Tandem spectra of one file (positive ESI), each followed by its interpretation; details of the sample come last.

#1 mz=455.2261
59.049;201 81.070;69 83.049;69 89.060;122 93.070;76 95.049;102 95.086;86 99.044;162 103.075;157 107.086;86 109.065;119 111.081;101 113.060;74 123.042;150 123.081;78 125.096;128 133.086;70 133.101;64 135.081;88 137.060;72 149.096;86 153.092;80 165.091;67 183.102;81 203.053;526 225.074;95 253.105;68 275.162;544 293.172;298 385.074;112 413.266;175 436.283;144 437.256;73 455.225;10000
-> Neutral losses: C6H10O5 to 293.172. Low-mass fragments fit 165.091 C10H13O2+, 149.096 C10H13O+, 135.081 C9H11O+, 133.101 C10H13+, 133.086 C6H13O3+, 125.096 C8H13O+, 123.081 C8H11O+, 113.060 C6H9O2+, 111.081 C7H11O+, 109.065 C7H9O+, 107.086 C8H11+, 103.075 C5H11O2+, 99.044 C5H7O2+, 95.086 C7H11+, 95.049 C6H7O+, 93.070 C7H9+, 89.060 C4H9O2+, 83.049 C5H7O+, 81.070 C6H9+, 59.049 C3H7O+. Eluted at 3.9 min.

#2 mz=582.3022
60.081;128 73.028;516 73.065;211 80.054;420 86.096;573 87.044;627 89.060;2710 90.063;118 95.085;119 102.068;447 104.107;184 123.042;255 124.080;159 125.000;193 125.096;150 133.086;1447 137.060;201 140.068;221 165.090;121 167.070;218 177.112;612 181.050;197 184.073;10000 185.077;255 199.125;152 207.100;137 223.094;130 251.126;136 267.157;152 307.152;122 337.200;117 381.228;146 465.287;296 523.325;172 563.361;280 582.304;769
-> Low-mass fragments fit 133.086 C6H13O3+, 89.060 C4H9O2+, 87.044 C4H7O2+, 86.096 C5H12N+, 73.028 C3H5O2+. Formula candidates: C31H45NNaO8+ (89% of fragment height). Eluted at 4.3 min.

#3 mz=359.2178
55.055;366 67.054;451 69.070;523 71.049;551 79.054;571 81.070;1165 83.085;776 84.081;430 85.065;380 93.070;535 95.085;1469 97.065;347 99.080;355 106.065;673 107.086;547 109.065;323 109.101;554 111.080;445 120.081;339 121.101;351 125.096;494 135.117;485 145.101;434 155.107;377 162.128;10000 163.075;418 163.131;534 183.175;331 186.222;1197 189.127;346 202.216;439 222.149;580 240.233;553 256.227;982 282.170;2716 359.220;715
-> Formula candidates: C17H31N2O6+ (92% of fragment height). Top candidate: [M+H]+ of C17H30N2O6. Assuming C17H31N2O6+: fragments: 282.170 C15H24NO4+, 256.227 C15H30NO2+, 240.233 C15H30NO+, 222.149 C13H20NO2+, 202.216 C12H28NO+, 186.222 C12H28N+, 163.075 C10H11O2+, 162.128 C11H16N+, 145.101 C11H13+, 135.117 C10H15+, 125.096 C8H13O+, 111.080 C7H11O+, 109.101 C8H13+, 107.086 C8H11+, 106.065 C7H8N+, 95.085 C7H11+, 93.070 C7H9+, 84.081 C5H10N+, 83.085 C6H11+, 81.070 C6H9+, 79.054 C6H7+, 71.049 C4H7O+, 69.070 C5H9+, 67.054 C5H7+. Eluted at 5.1 min.

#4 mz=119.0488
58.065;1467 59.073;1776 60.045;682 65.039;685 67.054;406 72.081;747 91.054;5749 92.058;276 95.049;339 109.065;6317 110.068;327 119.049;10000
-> Ion formula C8H7O+; adduct and structure open. Eluted at 4.7 min.

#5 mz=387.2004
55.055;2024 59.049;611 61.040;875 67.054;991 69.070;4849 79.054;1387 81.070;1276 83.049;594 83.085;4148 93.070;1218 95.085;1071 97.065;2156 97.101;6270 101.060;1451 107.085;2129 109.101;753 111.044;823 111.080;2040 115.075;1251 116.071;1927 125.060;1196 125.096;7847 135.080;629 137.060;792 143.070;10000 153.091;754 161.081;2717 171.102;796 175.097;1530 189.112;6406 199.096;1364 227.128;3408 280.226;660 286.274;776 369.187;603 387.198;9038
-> Low-mass fragments fit 171.102 C9H15O3+, 161.081 C7H13O4+, 153.091 C9H13O2+, 143.070 C7H11O3+, 137.060 C8H9O2+, 135.080 C9H11O+, 125.096 C8H13O+, 125.060 C7H9O2+, 116.071 C5H10NO2+, 115.075 C6H11O2+, 111.080 C7H11O+, 111.044 C6H7O2+, 109.101 C8H13+, 107.085 C8H11+, 101.060 C5H9O2+, 97.101 C7H13+, 97.065 C6H9O+, 95.085 C7H11+, 93.070 C7H9+, 83.085 C6H11+, 83.049 C5H7O+, 81.070 C6H9+, 79.054 C6H7+, 69.070 C5H9+, 67.054 C5H7+, 59.049 C3H7O+, 55.055 C4H7+. Eluted at 5.4 min.

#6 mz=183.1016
57.070;1444 [C4H9+] 71.049;1293 [C4H7O+] 72.081;2712 72.937;1227 81.070;1771 [C6H9+] 83.049;1067 [C5H7O+] 93.070;2786 [C7H9+ loss of C3H6O3] 95.049;5571 [C6H7O+ loss of C4H8O2] 95.086;3411 [C7H11+ loss of C3H4O3] 97.065;2764 [C6H9O+ loss of C4H6O2] 99.044;3706 [C5H7O2+ loss of C5H8O] 100.076;4370 109.065;842 [C7H9O+ loss of C3H6O2] 109.101;1611 [C8H13+ loss of C2H2O3] 113.964;7153 118.967;1075 119.086;1691 [C9H11+ loss of CH2O2 + H2O] 123.044;10000 [C7H7O2+ loss of C3H8O] 123.080;5444 [C8H11O+ loss of C2H4O2] 123.117;755 125.060;6367 [C7H9O2+ loss of C3H6O] 131.974;4763 137.096;3909 [C9H13O+ loss of CH2O2] 140.047;1600 [C7H8O3+•] 141.091;902 [C8H13O2+ loss of C2H2O] 141.959;1873 141.983;1042 142.050;805 143.034;1169 147.080;1887 [C10H11O+ loss of 2 H2O] 154.990;2595 155.070;3787 [C8H11O3+ loss of C2H4] 155.107;1724 [C9H15O2+ loss of CO] 159.969;3188 165.091;7803 [C10H13O2+ loss of H2O] 183.102;4839 [C10H15O3+ precursor]
-> C10H15O3+; most likely C10H14O3 as [M+H]+. No structure assigned. Eluted at 5.3 min.

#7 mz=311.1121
73.028;911 [C3H5O2+] 85.029;926 [C4H5O2+] 89.059;1834 [C4H9O2+] 97.028;1106 [C5H5O2+] 99.044;540 [C5H7O2+] 101.060;474 [C5H9O2+] 103.039;2153 [C4H7O3+] 109.065;522 [C7H9O+] 109.101;576 [C8H13+] 123.080;835 [C8H11O+] 125.096;948 [C8H13O+] 133.086;469 [C6H13O3+] 185.080;896 [C9H13O4+] 191.070;960 [C11H11O3+] 192.078;1909 [C11H12O3+•] 195.102;993 [C11H15O3+] 197.081;4831 [C10H13O4+] 206.057;3127 [C11H10O4+•] 209.080;1201 [C11H13O4+] 211.076;2780 [C14H11O2+] 220.072;1012 [C12H12O4+•] 221.081;10000 [C12H13O4+ loss of C3H6O3] 222.084;499 223.097;2381 [C12H15O4+ loss of C3H4O3] 236.068;3538 [C12H12O5+•] 237.091;898 246.883;910 247.097;1456 [C14H15O4+ loss of CH2O2 + H2O] 249.075;1036 [C13H13O5+ loss of C2H6O2] 251.090;3685 [C13H15O5+ loss of C2H4O2] 263.091;502 [C14H15O5+ loss of CH4O2] 275.089;1720 288.928;933 293.101;2083 [C15H17O6+ loss of H2O] 293.137;1577 311.111;2751 [C15H19O7+ precursor]
-> Ion formula C15H19O7+; adduct and structure open. This scan alone may not settle the call. Eluted at 2.1 min.

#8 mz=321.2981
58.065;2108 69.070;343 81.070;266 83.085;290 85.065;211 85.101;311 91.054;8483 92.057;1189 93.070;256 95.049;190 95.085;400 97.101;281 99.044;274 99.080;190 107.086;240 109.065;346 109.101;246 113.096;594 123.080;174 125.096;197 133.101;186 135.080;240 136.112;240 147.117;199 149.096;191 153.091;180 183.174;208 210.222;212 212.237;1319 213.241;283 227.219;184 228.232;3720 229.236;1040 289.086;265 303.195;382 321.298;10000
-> Ion formula probably C21H38NO+. The selected precursor is its M+1 isotope peak. Eluted at 5.0 min.

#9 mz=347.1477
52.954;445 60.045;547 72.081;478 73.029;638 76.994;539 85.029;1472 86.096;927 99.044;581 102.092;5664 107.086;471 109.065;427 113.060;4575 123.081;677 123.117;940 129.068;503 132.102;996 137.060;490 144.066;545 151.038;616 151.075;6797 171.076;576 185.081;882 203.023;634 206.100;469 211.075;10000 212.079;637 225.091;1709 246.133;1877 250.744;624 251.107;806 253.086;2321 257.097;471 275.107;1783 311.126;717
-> Low-mass fragments fit 171.076 C7H11N2O3+, 151.075 C9H11O2+, 151.038 C8H7O3+, 144.066 C6H10NO3+, 132.102 C6H14NO2+, 123.117 C9H15+, 123.081 C8H11O+, 113.060 C6H9O2+, 102.092 C5H12NO+, 99.044 C5H7O2+, 86.096 C5H12N+, 85.029 C4H5O2+, 73.029 C3H5O2+, 60.045 C2H6NO+. Eluted at 0.7 min.

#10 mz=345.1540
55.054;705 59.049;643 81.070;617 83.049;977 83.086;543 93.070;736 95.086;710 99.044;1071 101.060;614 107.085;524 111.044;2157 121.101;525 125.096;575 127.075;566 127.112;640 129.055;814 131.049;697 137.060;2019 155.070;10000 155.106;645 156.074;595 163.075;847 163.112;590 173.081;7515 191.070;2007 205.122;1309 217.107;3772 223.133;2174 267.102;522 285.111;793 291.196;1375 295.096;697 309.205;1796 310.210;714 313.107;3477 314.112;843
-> The ion at 173.081 would be the monomer if this is a proton-bound dimer. Low-mass fragments fit 173.081 C8H13O4+, 163.112 C11H15O+, 155.070 C8H11O3+, 137.060 C8H9O2+, 129.055 C6H9O3+, 127.112 C8H15O+, 127.075 C7H11O2+, 125.096 C8H13O+, 121.101 C9H13+, 111.044 C6H7O2+, 107.085 C8H11+, 101.060 C5H9O2+, 99.044 C5H7O2+, 95.086 C7H11+, 93.070 C7H9+, 83.086 C6H11+, 83.049 C5H7O+, 81.070 C6H9+, 59.049 C3H7O+, 55.054 C4H7+. Formula candidates: C16H25O8+ (69% of fragment height). Eluted at 4.5 min.

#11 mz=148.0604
56.050;194 70.065;203 74.006;150 76.039;147 84.044;10000 [C4H6NO+ loss of CH2O2 + H2O] 84.081;1063 85.028;227 85.048;417 85.084;103 86.060;152 87.044;198 88.039;527 [C3H6NO2+ loss of C2H4O2] 88.047;154 88.076;201 97.008;506 102.055;4119 [C4H8NO2+ loss of CH2O2] 102.091;285 103.059;123 105.033;5234 106.050;172 120.011;194 120.024;282 130.050;4421 [C5H8NO3+ loss of H2O] 130.086;822 130.097;242 131.054;315 148.060;1047 [C5H10NO4+ precursor]
-> [M+H]+ of C5H9NO4; best candidate, uncertain: glutamic acid, NC(CCC(=O)O)C(=O)O. Eluted at 0.3 min.
Chance of each structure for C5H9NO4 [M+H]+: glutamic acid, NC(CCC(=O)O)C(=O)O: 0.58 | none of these: 0.42

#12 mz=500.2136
53.074;145 55.055;184 60.985;170 67.020;178 74.097;246 137.060;10000 [C8H9O2+] 138.063;388 140.068;4792 294.785;166 303.279;155 368.014;171 380.087;400 382.914;193 443.663;184
-> Ion formula probably C23H34NO11+. This ion alone may not settle the call. Eluted at 1.1 min.

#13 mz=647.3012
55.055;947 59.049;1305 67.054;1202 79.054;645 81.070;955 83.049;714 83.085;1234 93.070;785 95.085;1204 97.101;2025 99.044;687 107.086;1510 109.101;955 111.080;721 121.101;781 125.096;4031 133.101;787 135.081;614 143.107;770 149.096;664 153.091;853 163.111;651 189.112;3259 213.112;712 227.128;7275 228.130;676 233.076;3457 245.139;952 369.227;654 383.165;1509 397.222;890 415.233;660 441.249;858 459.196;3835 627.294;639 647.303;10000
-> Low-mass fragments fit 163.111 C11H15O+, 149.096 C10H13O+, 143.107 C8H15O2+, 133.101 C10H13+, 125.096 C8H13O+, 121.101 C9H13+, 111.080 C7H11O+, 109.101 C8H13+, 107.086 C8H11+, 99.044 C5H7O2+, 97.101 C7H13+, 95.085 C7H11+, 93.070 C7H9+, 83.085 C6H11+, 83.049 C5H7O+, 81.070 C6H9+, 79.054 C6H7+, 67.054 C5H7+, 59.049 C3H7O+, 55.055 C4H7+. Eluted at 5.8 min.

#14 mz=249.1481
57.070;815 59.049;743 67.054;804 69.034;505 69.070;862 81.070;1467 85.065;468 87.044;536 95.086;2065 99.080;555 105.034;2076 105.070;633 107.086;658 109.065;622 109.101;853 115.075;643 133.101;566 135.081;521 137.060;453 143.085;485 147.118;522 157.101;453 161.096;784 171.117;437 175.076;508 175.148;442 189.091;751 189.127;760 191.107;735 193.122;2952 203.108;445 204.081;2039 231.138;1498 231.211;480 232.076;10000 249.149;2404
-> C15H21O3+; most likely C15H20O3 as [M+H]+. No structure assigned. Eluted at 0.2 min.

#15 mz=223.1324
71.049;1859 [C4H7O+] 85.028;1964 [C4H5O2+] 85.065;2355 [C5H9O+] 93.070;1904 [C7H9+] 95.049;2250 [C6H7O+] 95.085;6968 [C7H11+] 99.044;6162 [C5H7O2+] 107.085;3062 [C8H11+] 109.065;2400 [C7H9O+] 109.101;1829 [C8H13+] 111.080;2482 [C7H11O+] 113.964;1703 119.086;3459 [C9H11+] 121.101;4260 [C9H13+] 123.080;7388 [C8H11O+] 123.117;2522 [C9H15+] 125.096;2249 [C8H13O+ loss of C5H6O2] 135.117;1558 [C10H15+ loss of C3H4O3] 137.096;1925 [C9H13O+ loss of C4H6O2] 141.091;1530 [C8H13O2+ loss of C5H6O] 147.117;1570 [C11H15+ loss of C2H4O3] 149.096;5605 [C10H13O+ loss of C3H6O2] 159.969;2228 160.972;1572 161.132;3210 [C12H17+ loss of CH2O3] 161.970;1979 162.007;2051 165.091;1854 [C10H13O2+ loss of C3H6O] 165.127;2236 [C11H17O+ loss of C2H2O2] 167.070;1733 [C9H11O3+ loss of C4H8] 167.107;2441 [C10H15O2+ loss of C3H4O] 179.143;1528 [C12H19O+ loss of CO2] 184.970;3684 189.127;2825 207.101;2327 [C12H15O3+ loss of CH4] 207.138;10000
-> Ion formula C13H19O3+; adduct and structure open. This scan alone may not settle the call. Eluted at 2.6 min.

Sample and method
Source given for the study: built environment
Instrument: Q Exactive
Study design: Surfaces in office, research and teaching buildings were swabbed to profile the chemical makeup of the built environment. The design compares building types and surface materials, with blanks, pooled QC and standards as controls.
Surface location: dining_area_table
Setting: research building
Method: C18 positive ESI Q Exactive Plus
Extract: 50% ethanol
Material: wood surface swab
Study: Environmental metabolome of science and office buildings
Keywords: built environment
